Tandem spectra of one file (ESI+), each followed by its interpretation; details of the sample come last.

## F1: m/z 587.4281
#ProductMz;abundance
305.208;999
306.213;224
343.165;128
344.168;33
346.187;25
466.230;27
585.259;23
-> Ranked ion formulas (unconfirmed): C31H59N2O8+, score 0.09. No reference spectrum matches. It comes off at 293 s.

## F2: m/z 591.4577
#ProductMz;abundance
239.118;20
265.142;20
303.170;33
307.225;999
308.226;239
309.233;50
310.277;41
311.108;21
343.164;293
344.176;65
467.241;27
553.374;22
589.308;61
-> Ion formula probably C34H64NaO6+. This scan alone may not settle the call. It comes off at 326 s.

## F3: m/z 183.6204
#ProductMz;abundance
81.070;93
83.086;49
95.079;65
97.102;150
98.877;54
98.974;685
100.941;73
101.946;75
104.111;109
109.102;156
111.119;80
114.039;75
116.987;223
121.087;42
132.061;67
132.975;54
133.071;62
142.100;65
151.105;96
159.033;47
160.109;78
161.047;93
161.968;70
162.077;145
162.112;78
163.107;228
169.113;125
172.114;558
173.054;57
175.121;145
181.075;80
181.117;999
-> Formula: undetermined. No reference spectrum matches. It comes off at 344 s.

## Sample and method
Species: Homo sapiens
MS platform: impact
Study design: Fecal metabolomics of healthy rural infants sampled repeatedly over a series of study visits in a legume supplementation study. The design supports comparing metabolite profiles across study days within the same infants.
Run details: time: day 12; clinical group: healthy; extract: ethanol-water (9:1); material: feces; method: C18 reverse phase, ESI positive, Maxis Impact HD
Title: Malawi Legume Study
Tags: Stool, metabolomics
MassIVE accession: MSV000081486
